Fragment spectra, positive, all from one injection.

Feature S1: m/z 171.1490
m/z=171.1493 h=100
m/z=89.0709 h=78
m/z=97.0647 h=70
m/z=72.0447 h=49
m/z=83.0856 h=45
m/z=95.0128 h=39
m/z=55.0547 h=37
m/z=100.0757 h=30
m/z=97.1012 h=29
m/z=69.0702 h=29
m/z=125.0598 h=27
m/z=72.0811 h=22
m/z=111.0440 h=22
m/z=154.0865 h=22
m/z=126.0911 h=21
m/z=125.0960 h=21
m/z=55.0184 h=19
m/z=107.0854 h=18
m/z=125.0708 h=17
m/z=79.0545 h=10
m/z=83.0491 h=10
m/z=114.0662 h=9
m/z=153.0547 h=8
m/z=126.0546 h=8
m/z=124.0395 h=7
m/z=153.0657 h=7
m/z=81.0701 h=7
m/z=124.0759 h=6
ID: C9H19N2O+; most likely C9H18N2O as [M+H]+. No structure assigned. Confidence 0.81. tR 0.1 min.
Peak formulas, by exact mass: 55.0184 = C3H3O+; 55.0547 = C4H7+; 69.0702 = C5H9+; 72.0447 = C3H6NO+ (C6H13N lost); 72.0811 = C4H10N+ (C5H9NO lost); 79.0545 = C6H7+ (C3H12N2O lost); 81.0701 = C6H9+ (C3H10N2O lost); 83.0491 = C5H7O+ (C4H12N2 lost); 83.0856 = C6H11+ (C3H8N2O lost); 89.0709 = C3H9N2O+ (C6H10 lost); 97.0647 = C6H9O+ (C3H10N2 lost); 97.1012 = C7H13+ (C2H6N2O lost); 100.0757 = C5H10NO+ (C4H9N lost); 107.0854 = C8H11+ (CH8N2O lost); 125.0960 = C8H13O+ (CH6N2 lost); 126.0911 = C7H12NO+ (C2H7N lost); 171.1493 = precursor

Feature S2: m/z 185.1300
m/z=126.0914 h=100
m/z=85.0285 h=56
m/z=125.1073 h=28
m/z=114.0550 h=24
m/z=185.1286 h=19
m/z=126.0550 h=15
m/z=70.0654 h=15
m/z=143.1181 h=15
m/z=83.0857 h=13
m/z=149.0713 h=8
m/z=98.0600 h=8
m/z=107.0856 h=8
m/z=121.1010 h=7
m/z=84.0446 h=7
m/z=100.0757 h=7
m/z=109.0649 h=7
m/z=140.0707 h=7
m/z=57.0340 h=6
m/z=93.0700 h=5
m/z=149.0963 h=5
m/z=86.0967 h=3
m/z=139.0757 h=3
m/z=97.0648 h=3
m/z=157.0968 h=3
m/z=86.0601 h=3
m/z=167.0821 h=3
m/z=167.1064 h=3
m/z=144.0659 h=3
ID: C9H17N2O2+; most likely C9H16N2O2 as [M+H]+. No structure assigned. Confidence 0.85. tR 0.1 min.
Peak formulas, by exact mass: 57.0340 = C3H5O+; 70.0654 = C4H8N+; 83.0857 = C6H11+; 84.0446 = C4H6NO+; 85.0285 = C4H5O2+; 93.0700 = C7H9+ (C2H8N2O2 lost); 98.0600 = C5H8NO+ (C4H9NO lost); 100.0757 = C5H10NO+ (C4H7NO lost); 107.0856 = C8H11+ (CH6N2O2 lost); 109.0649 = C7H9O+ (C2H8N2O lost); 114.0550 = C5H8NO2+ (C4H9N lost); 125.1073 = C7H13N2+ (C2H4O2 lost); 126.0550 = C6H8NO2+ (C3H9N lost); 126.0914 = C7H12NO+ (C2H5NO lost); 140.0707 = C7H10NO2+ (C2H7N lost); 143.1181 = C7H15N2O+ (C2H2O lost); 185.1286 = precursor

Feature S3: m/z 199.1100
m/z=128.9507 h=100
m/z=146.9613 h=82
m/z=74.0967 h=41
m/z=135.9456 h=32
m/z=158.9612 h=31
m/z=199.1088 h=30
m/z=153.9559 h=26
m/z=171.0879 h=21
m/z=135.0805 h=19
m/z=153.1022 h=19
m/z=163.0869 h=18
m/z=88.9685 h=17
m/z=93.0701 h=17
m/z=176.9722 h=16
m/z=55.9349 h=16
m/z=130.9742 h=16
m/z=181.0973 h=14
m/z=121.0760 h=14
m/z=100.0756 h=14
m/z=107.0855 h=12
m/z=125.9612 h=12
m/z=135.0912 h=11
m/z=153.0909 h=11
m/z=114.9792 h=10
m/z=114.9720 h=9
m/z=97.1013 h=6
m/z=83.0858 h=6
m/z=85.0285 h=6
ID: By mass alone: 135.0805 C9H11O+, 121.0760 C7H9N2+, 107.0855 C8H11+, 97.1013 C7H13+, 93.0701 C7H9+, 83.0858 C6H11+, 74.0967 C4H12N+. Formula: undetermined. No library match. tR 0.1 min.

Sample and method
Instrument: Q Exactive
Run type: blank
Method: C18 RP-UHPLC positive mode, Q Exactive
Title: SEED Grants - - Urine
Repository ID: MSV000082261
